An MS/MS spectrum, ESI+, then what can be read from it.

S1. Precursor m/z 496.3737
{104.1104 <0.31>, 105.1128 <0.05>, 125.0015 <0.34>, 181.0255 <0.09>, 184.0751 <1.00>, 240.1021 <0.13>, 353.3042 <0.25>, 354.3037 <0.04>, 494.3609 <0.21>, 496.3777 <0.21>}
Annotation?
Ion formula C25H55NO6P+; adduct and structure open. A better scan would help confirm this. RT = 7.1 min

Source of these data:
Species: Homo sapiens
Acquired on: maXis
Clinical group: cystic fibrosis
Material: sputum
Extract: ethyl acetate and methanol
Method: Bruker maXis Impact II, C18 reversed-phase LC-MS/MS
Data set: Longitudinal CF Sputum Samples
Tags: Cystic Fibrosis
